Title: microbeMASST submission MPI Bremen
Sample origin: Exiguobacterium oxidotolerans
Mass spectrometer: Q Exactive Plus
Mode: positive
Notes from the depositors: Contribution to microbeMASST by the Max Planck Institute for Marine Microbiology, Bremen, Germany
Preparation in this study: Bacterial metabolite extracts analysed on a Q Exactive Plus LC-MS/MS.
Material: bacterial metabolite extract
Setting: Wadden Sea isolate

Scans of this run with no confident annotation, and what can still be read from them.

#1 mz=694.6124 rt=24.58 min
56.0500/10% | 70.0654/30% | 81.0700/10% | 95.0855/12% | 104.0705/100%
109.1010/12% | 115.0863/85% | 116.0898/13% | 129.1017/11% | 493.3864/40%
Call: C42H81N2O5+; most likely C42H80N2O5 as [M+H]+. No structure assigned. Class: Carboxylic acids and derivatives. What was isolated is the M+1 isotope of that ion. (p = 0.85)

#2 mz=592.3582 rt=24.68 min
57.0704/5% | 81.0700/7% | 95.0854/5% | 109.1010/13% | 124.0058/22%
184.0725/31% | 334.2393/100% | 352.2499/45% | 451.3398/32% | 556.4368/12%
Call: Tentative composition C29H55NO9P+. This scan alone may not settle the call.

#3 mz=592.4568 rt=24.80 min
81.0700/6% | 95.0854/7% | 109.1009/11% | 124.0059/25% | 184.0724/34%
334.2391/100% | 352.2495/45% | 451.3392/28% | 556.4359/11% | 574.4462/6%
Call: Fragments with one fitting formula: 109.1009 C8H13+, 95.0854 C7H11+, 81.0700 C6H9+.

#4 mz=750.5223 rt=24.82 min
56.0500/12% C3H6N+ | 57.0704/11% C4H9+ | 71.0858/9% C5H11+ | 81.0701/12% C6H9+ | 83.0857/12% C6H11+
95.0856/14% C7H11+ | 97.1012/9% C7H13+ | 104.0705/100% C4H10NO2+ | 109.1010/10% C8H13+ | 549.4854/59% C35H65O4+
Call: A weak lead: PS 33:0, C39H76NO10P, [M+H]+. (p = 0.51)

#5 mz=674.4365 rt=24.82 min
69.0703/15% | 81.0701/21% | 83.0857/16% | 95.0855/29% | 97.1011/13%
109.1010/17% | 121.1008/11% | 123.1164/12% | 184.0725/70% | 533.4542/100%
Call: Tentative formulas, best first: C35H65NO9P+ (96% of fragment height). Fragments with one fitting formula: 123.1164 C9H15+, 121.1008 C9H13+, 109.1010 C8H13+, 97.1011 C7H13+, 95.0855 C7H11+, 83.0857 C6H11+, 81.0701 C6H9+, 69.0703 C5H9+.

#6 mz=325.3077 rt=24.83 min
57.0704/78% C4H9+ | 69.0702/71% C5H9+ | 81.0700/69% C6H9+ | 83.0857/100% C6H11+ | 93.0366/77%
95.0856/73% C7H11+ | 97.1012/91% C7H13+ | 121.1007/68% C9H13+ | 135.1162/91% C10H15+ (C11H26O2 lost) | 261.2567/98% C19H33+ (C2H8O2 lost)
Call: Tentatively methyl 7-hydroxyicosanoate, CCCCCCCCCCCCCC(O)CCCCCC(=O)OC or a related isomer (C21H42O3, [M+H-H2O]+). Class: Fatty Acyls. (p = 0.51)

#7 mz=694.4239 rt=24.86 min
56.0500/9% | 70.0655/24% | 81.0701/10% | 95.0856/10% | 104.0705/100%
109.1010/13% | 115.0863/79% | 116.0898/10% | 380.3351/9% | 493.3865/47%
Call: Fragments with one fitting formula: 115.0863 C5H11N2O+, 109.1010 C8H13+, 104.0705 C4H10NO2+, 95.0856 C7H11+, 81.0701 C6H9+, 70.0655 C4H8N+. Often a marker: 70.0655 (proline immonium); isomers are possible.

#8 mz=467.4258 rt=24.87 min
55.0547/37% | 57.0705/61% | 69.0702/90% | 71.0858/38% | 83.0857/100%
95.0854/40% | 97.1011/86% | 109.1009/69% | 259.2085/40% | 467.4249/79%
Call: Tentative formulas, best first: C30H59OS+ (78% of fragment height). Fragments with one fitting formula: 109.1009 C8H13+, 97.1011 C7H13+, 95.0854 C7H11+, 83.0857 C6H11+, 71.0858 C5H11+, 69.0702 C5H9+, 55.0547 C4H7+.

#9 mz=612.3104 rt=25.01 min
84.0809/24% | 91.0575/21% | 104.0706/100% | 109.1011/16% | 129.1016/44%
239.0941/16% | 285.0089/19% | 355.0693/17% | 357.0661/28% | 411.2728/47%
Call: Fragments with one fitting formula: 129.1016 C6H13N2O+, 109.1011 C8H13+, 104.0706 C4H10NO2+, 84.0809 C5H10N+. Often a marker: 84.0809 (lysine or pipecolate immonium); isomers are possible.

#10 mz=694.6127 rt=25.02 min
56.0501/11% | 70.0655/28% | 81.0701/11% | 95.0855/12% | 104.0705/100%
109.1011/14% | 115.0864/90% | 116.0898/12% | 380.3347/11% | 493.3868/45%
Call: C42H81N2O5+; most likely C42H80N2O5 as [M+H]+. No structure assigned. Class: Carboxylic acids and derivatives. What was isolated is the M+1 isotope of that ion. (p = 0.81)

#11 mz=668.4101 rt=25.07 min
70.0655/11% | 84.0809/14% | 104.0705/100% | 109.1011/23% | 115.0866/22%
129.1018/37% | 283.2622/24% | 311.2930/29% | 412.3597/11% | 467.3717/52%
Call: Fragments with one fitting formula: 129.1018 C6H13N2O+, 115.0866 C5H11N2O+, 109.1011 C8H13+, 104.0705 C4H10NO2+, 84.0809 C5H10N+, 70.0655 C4H8N+.

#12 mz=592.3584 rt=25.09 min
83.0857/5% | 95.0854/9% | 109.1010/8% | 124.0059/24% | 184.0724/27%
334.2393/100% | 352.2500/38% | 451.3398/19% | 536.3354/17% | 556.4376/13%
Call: Tentative composition C29H55NO9P+. This scan alone may not settle the call.

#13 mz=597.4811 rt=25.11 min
70.0655/29% C4H8N+ | 115.0863/100% C5H11N2O+ | 116.0704/7% C5H10NO2+ | 133.0966/4% | 319.2727/5% C20H35N2O+
337.2835/10% C20H37N2O2+ | 338.2669/6% | 351.2990/4% C21H39N2O2+ | 355.2943/5% C20H39N2O3+ | 379.3301/6% C23H43N2O2+
Call: Tentative composition C34H65N2O6+. (p = 0.64)

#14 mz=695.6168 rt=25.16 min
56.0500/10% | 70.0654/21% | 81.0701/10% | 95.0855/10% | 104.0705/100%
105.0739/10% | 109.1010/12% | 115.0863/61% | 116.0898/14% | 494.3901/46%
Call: Fragments with one fitting formula: 115.0863 C5H11N2O+, 109.1010 C8H13+, 104.0705 C4H10NO2+, 95.0855 C7H11+, 81.0701 C6H9+, 70.0654 C4H8N+. Often a marker: 70.0654 (proline immonium); isomers are possible.

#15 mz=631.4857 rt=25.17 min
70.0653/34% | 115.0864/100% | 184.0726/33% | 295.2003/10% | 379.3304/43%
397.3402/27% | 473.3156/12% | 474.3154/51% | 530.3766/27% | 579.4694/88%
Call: Fragments with one fitting formula: 115.0864 C5H11N2O+, 70.0653 C4H8N+. Often a marker: 70.0653 (proline immonium); isomers are possible.

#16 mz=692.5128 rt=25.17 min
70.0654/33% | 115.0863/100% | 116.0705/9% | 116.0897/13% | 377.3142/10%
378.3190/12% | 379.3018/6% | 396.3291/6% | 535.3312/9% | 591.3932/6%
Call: Fragments with one fitting formula: 116.0705 C5H10NO2+, 115.0863 C5H11N2O+, 70.0654 C4H8N+. Often a marker: 70.0654 (proline immonium); isomers are possible.

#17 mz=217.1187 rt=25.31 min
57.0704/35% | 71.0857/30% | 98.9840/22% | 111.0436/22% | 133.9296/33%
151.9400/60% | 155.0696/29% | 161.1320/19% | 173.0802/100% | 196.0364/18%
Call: Fragments with one fitting formula: 161.1320 C12H17+, 155.0696 C8H11O3+, 111.0436 C6H7O2+, 71.0857 C5H11+, 57.0704 C4H9+.

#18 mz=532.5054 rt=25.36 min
57.0704/43% C4H9+ | 62.0605/32% C2H8NO+ | 67.0546/31% C5H7+ | 69.0703/32% C5H9+ | 71.0859/29% C5H11+
81.0701/44% C6H9+ | 83.0858/28% C6H11+ | 95.0855/55% C7H11+ | 109.1011/32% C8H13+ | 280.2620/100% C18H34NO+
Call: A weak lead: Cer 35:1;O3, C35H69NO4, [M+H-2H2O]+. (p = 0.50)

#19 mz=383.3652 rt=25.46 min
57.0704/36% C4H9+ | 71.0859/33% C5H11+ | 81.0701/46% C6H9+ | 85.0285/100% | 95.0854/37% C7H11+
109.1011/55% C8H13+ | 135.1162/26% C10H15+ | 147.1162/44% C11H15+ | 161.1318/39% C12H17+ | 383.3654/62% C28H47+ (precursor)
Call: The ion is C28H47+. Class: Steroids and steroid derivatives. (p = 0.95).
Possible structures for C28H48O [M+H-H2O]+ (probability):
Campesterol, CC(C)C(C)CCC(C)C1CCC2C3CC=C4CC(O)CCC4(C)C3CCC12C (0.14)
other (0.86)

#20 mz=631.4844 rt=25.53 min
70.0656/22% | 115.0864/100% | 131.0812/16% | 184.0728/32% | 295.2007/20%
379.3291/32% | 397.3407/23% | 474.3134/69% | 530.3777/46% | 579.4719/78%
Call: Fragments with one fitting formula: 131.0812 C5H11N2O2+, 115.0864 C5H11N2O+, 70.0656 C4H8N+. Often a marker: 70.0656 (proline immonium); isomers are possible.

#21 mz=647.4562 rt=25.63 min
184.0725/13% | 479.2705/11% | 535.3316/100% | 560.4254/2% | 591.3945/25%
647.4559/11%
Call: The ion is C35H64N2NaO7+. This ion alone may not settle the call.

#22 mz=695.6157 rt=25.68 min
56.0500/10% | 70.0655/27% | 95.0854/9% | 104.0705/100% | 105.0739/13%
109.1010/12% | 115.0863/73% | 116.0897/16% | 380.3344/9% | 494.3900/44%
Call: Fragments with one fitting formula: 115.0863 C5H11N2O+, 109.1010 C8H13+, 104.0705 C4H10NO2+, 95.0854 C7H11+, 70.0655 C4H8N+. Often a marker: 70.0655 (proline immonium); isomers are possible.

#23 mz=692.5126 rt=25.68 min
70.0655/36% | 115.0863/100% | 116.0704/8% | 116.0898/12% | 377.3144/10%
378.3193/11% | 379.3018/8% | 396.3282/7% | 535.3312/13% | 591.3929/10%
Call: Fragments with one fitting formula: 116.0704 C5H10NO2+, 115.0863 C5H11N2O+, 70.0655 C4H8N+. Often a marker: 70.0655 (proline immonium); isomers are possible.

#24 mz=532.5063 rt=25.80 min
57.0704/39% C4H9+ | 62.0605/27% C2H8NO+ | 67.0546/34% C5H7+ | 69.0703/33% C5H9+ | 71.0858/31% C5H11+
81.0700/43% C6H9+ | 83.0857/25% C6H11+ | 95.0856/60% C7H11+ | 109.1012/35% C8H13+ | 280.2621/100% C18H34NO+
Call: A weak lead: Cer 35:1;O3, C35H69NO4, [M+H-2H2O]+. (p = 0.50)

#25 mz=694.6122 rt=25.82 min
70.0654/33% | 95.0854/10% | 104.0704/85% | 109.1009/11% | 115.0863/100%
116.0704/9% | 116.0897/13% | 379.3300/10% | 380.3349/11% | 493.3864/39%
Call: C42H81N2O5+; most likely C42H80N2O5 as [M+H]+. No structure assigned. Class: Carboxylic acids and derivatives. What was isolated is the M+1 isotope of that ion. (p = 0.83)

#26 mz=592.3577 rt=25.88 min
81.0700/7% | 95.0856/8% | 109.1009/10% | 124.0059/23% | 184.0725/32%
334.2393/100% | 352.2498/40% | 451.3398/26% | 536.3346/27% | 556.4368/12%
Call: The ion is C29H55NO9P+. This scan alone may not settle the call.

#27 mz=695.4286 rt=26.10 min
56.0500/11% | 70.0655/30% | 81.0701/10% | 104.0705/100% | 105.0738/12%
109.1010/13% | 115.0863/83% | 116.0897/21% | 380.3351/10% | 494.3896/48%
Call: Fragments with one fitting formula: 115.0863 C5H11N2O+, 109.1010 C8H13+, 104.0705 C4H10NO2+, 81.0701 C6H9+, 70.0655 C4H8N+. Often a marker: 70.0655 (proline immonium); isomers are possible.

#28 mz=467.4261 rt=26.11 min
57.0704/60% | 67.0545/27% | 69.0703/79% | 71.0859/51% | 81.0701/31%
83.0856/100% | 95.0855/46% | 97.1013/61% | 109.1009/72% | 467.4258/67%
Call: Tentative formulas, best first: C30H59OS+ (71% of fragment height). Fragments with one fitting formula: 109.1009 C8H13+, 97.1013 C7H13+, 95.0855 C7H11+, 83.0856 C6H11+, 81.0701 C6H9+, 71.0859 C5H11+, 69.0703 C5H9+, 67.0545 C5H7+.

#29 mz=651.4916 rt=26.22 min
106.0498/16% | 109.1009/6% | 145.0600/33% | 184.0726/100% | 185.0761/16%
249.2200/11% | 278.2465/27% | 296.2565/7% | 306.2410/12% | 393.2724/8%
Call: Fragments with one fitting formula: 145.0600 C5H9N2O3+, 109.1009 C8H13+, 106.0498 C3H8NO3+.

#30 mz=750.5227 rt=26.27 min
56.0500/12% C3H6N+ | 57.0704/10% C4H9+ | 71.0859/10% C5H11+ | 81.0701/13% C6H9+ | 83.0856/12% C6H11+
95.0856/15% C7H11+ | 104.0705/100% C4H10NO2+ | 109.1009/10% C8H13+ | 184.0727/10% C5H15NO4P+ | 549.4854/60% C35H65O4+
Call: A weak lead: PS 33:0, C39H76NO10P, [M+H]+. (p = 0.51)

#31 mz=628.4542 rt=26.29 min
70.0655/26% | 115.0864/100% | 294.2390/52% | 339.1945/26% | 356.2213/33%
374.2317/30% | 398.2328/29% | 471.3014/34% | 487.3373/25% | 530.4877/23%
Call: Fragments with one fitting formula: 115.0864 C5H11N2O+, 70.0655 C4H8N+. Often a marker: 70.0655 (proline immonium); isomers are possible.

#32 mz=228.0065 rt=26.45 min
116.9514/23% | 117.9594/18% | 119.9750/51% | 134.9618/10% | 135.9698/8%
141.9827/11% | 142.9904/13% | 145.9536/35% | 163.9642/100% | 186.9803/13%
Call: Likely inorganic or metal-containing ion. (p = 0.80)

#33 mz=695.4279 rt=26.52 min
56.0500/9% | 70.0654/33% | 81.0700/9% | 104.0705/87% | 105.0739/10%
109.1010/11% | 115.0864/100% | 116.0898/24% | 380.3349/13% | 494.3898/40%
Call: Fragments with one fitting formula: 115.0864 C5H11N2O+, 109.1010 C8H13+, 104.0705 C4H10NO2+, 81.0700 C6H9+, 70.0654 C4H8N+. Often a marker: 70.0654 (proline immonium); isomers are possible.

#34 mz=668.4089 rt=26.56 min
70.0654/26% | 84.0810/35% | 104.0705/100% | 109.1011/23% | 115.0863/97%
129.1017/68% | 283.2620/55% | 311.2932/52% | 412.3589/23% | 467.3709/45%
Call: Fragments with one fitting formula: 129.1017 C6H13N2O+, 115.0863 C5H11N2O+, 109.1011 C8H13+, 104.0705 C4H10NO2+, 84.0810 C5H10N+, 70.0654 C4H8N+. Often a marker: 84.0810 (lysine or pipecolate immonium), 70.0654 (proline immonium); isomers are possible.
